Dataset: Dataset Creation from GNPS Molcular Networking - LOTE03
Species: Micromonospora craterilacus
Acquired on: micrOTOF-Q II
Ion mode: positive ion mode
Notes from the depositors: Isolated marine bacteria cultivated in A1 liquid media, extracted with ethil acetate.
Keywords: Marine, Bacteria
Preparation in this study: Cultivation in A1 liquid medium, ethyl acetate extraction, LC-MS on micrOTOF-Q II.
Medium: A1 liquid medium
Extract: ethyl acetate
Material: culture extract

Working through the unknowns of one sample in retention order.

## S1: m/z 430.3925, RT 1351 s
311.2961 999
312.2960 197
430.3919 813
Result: Tentatively bis(2-hydroxyethyl)-methyl-(2-octadecanoyloxyethyl)azanium, CCCCCCCCCCCCCCCCCC(=O)OCC[N+](C)(CCO)CCO or a related isomer (C25H52NO4, [M]+). (p = 0.62).
Candidates, with the chance of each: bis(2-hydroxyethyl)-methyl-(2-octadecanoyloxyethyl)azanium, CCCCCCCCCCCCCCCCCC(=O)OCC[N+](C)(CCO)CCO as [M]+ (62%); 2-(2-prop-2-enoxyethoxy)ethyl octadecanoate, C=CCOCCOCCOC(=O)CCCCCCCCCCCCCCCCC as [M+NH4]+ (4%); 2-[2-[2-(methylamino)ethoxy]ethoxy]ethyl octadecanoate, CCCCCCCCCCCCCCCCCC(=O)OCCOCCOCCNC as [M+H]+ (3%); not listed (31%)
Peak formulas, by exact mass: 430.3919: C25H52NO4+ precursor; 311.2961: C20H39O2+

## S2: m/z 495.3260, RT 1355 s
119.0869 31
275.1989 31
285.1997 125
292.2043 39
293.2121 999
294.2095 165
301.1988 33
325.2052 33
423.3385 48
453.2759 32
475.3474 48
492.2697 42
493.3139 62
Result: Ranked ion formulas (unconfirmed): C28H48O5P+ (score 0.15, explains 74%). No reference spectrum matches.

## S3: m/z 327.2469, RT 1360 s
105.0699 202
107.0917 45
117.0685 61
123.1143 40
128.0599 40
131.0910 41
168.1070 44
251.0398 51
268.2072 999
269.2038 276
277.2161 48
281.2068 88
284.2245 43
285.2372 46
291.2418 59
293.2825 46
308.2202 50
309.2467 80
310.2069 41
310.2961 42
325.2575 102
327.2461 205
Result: Ranked ion formulas (unconfirmed): C18H35N2OS+ (score 0.10, explains 57%). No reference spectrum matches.

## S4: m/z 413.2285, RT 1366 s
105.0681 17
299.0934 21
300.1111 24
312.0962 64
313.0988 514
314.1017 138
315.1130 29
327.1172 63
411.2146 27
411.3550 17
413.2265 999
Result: Ranked ion formulas (unconfirmed): C32H29+ (score 0.43, explains 44%). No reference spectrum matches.

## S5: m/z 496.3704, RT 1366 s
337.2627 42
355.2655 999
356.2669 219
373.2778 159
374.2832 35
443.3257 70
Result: Ion formula C28H50NO6+; adduct and structure open. Some main peaks are unassigned, so the spectrum may be mixed.

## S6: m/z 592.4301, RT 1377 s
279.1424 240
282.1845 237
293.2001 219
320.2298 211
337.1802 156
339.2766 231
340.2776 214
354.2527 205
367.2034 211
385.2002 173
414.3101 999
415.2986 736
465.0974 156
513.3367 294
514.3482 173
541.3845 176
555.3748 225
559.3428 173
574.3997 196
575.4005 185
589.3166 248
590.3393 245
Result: Precursor loses NH3 to 575.4005. Ranked ion formulas (unconfirmed): C33H58N3O6+ (score 0.10, explains 72%). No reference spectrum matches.

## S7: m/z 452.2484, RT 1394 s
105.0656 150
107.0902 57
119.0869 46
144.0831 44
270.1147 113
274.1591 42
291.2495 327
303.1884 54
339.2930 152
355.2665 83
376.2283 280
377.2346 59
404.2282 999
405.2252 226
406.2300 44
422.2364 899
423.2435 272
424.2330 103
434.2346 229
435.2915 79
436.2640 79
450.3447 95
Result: Precursor loses H2O to 434.2346, CH2O to 422.2364. Formula: undetermined. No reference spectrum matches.

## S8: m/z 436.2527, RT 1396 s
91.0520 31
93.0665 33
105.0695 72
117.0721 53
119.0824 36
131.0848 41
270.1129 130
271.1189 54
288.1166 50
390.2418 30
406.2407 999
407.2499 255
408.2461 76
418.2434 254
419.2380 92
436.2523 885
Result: Precursor loses H2O to 418.2434, CH2O to 406.2407. Formula: undetermined. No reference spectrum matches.

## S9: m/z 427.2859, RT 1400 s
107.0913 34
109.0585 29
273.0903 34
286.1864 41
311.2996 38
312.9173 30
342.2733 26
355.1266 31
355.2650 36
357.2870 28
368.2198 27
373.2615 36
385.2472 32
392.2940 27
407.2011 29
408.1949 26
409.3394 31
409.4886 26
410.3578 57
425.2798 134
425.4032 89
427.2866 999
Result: Formula: undetermined. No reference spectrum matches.

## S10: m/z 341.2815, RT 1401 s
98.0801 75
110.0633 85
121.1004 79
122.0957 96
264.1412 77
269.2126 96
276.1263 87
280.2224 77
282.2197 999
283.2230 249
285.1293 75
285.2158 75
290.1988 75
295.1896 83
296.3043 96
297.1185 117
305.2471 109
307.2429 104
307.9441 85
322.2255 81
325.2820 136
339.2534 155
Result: Ranked ion formulas (unconfirmed): C19H37N2O3+ (score 0.09, explains 32%). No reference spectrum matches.

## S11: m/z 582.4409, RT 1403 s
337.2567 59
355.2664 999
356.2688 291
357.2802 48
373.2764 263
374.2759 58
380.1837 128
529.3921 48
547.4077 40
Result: Ion formula probably C33H60NO7+. This scan alone may not settle the call.

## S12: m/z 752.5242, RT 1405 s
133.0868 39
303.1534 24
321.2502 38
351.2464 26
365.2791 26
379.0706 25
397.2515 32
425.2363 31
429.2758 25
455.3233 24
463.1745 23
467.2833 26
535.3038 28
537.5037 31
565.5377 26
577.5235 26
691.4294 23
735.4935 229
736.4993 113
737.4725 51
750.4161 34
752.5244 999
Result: Precursor loses NH3 to 735.4935. Ranked ion formulas (unconfirmed): C42H75NO8P+ (score 0.28, explains 86%). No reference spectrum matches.

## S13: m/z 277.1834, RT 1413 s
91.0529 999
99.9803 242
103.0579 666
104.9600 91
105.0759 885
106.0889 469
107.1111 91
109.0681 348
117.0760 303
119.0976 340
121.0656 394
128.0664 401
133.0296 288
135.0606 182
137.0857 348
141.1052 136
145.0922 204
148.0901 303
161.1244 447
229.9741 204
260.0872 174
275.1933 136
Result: Ion formula probably C17H25O3+. This ion alone may not settle the call. Some main peaks are unassigned, so the spectrum may be mixed.

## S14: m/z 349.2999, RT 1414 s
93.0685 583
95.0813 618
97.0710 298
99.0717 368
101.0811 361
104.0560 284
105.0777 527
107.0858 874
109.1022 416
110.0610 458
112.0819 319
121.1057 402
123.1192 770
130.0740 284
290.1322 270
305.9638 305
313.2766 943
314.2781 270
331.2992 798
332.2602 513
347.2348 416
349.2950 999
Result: Precursor loses 2 H2O to 313.2766. By mass alone: 109.1022 C8H13+. Formula: undetermined. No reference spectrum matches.

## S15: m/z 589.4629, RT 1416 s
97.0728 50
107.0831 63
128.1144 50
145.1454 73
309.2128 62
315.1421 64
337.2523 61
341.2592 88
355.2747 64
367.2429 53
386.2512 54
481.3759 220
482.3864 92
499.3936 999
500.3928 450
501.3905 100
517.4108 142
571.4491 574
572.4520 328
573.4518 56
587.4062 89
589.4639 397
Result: Precursor loses H2O to 571.4491. Ranked ion formulas (unconfirmed): C35H61N2O5+ (score 0.55, explains 84%). Top candidate: [M+H]+ of C35H60N2O5. Assuming C35H61N2O5+: assigned ions: 571.4491 C35H59N2O4+, 517.4108 C35H53N2O+, 500.3928 C35H50NO+, 499.3936 C31H51N2O3+, 482.3864 C28H52NO5+, 355.2747 C23H35N2O+, 341.2592 C22H33N2O+, 337.2523 C19H33N2O3+, 107.0831 C3H11N2O2+. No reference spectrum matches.

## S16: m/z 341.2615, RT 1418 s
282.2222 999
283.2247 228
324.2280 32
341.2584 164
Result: Ranked ion formulas (unconfirmed): C22H33N2O+ (score 0.18, explains 53%). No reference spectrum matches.

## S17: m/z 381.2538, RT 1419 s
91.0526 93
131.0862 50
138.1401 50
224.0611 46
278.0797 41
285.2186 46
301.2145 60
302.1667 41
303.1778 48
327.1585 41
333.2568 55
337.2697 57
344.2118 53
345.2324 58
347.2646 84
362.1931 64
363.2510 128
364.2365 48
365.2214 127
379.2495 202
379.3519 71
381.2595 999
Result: Precursor loses H2S to 347.2646, 2 H2O to 345.2324. Formula: undetermined. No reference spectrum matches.

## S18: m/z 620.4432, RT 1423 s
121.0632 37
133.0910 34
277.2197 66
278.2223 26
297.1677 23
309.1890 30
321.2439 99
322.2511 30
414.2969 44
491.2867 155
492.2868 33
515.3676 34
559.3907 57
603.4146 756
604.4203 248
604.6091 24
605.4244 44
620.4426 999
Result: Tentatively Igepal CA, CC(C)(C)CC(C)(C)c1ccc(OCCOCCOCCOCCOCCOCCOCCOCCOCCO)cc1 (C32H58O10, [M+NH4]+). (p = 0.51).
Candidates for C32H58O10 [M+NH4]+, with the chance of each: Igepal CA, CC(C)(C)CC(C)(C)c1ccc(OCCOCCOCCOCCOCCOCCOCCOCCOCCO)cc1 (51%); not listed (49%)
Peak formulas, by exact mass: 620.4426: C32H62NO10+ precursor; 603.4146: C32H59O10+ (NH3 lost); 559.3907: C30H55O9+ (C2H7NO lost); 492.2868: C23H42NO10+; 491.2867: C24H43O10+; 321.2439: C20H33O3+; 277.2197: C18H29O2+; 121.0632: C8H9O+

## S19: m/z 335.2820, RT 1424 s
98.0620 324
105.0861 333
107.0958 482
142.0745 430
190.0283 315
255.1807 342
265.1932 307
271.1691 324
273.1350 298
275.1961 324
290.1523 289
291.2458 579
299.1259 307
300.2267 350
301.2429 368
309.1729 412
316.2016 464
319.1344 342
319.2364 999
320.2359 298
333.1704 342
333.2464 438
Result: By mass alone: 98.0620 C5H8NO+. Formula: undetermined. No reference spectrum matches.

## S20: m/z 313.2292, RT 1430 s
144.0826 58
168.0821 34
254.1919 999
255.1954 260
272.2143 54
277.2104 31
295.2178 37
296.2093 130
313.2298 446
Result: Ranked ion formulas (unconfirmed): C20H29N2O+ (score 0.86, explains 55%). Top candidate: [M+H]+ of C20H28N2O. Assuming C20H29N2O+: main product ions: 254.1919 C18H24N+, 144.0826 C10H10N+. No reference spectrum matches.

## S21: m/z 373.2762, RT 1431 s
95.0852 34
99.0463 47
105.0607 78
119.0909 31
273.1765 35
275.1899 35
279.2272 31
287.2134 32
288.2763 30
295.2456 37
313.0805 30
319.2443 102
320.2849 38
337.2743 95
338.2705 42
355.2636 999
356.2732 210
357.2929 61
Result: Likely formula C24H36O3 ([M+H]+, ion C24H37O3+). Class: Steroids and steroid derivatives. (p = 0.81).
Peak formulas, by exact mass: 355.2636: C24H35O2+ (H2O lost); 319.2443: C24H31+ (3 H2O lost)

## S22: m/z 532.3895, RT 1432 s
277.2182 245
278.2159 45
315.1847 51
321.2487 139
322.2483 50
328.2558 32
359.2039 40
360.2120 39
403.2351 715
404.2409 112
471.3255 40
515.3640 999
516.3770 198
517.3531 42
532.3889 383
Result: Tentatively CC(C)(C)CC(C)(C)c1ccc(OCCOCCOCCOCCOCCOCCOCCO)cc1 (C28H50O8, [M+NH4]+). (p = 0.60).
Candidates for C28H50O8 [M+NH4]+, with the chance of each: CC(C)(C)CC(C)(C)c1ccc(OCCOCCOCCOCCOCCOCCOCCO)cc1 (60%); CCCCCC(C)(C)c1ccc(OCCOCCOCCOCCOCCOCCOCCO)cc1 (3%); not listed (37%)
Peak formulas, by exact mass: 532.3889: C28H54NO8+ precursor; 515.3640: C28H51O8+ (NH3 lost); 403.2351: C20H35O8+; 359.2039: C18H31O7+; 277.2182: C18H29O2+
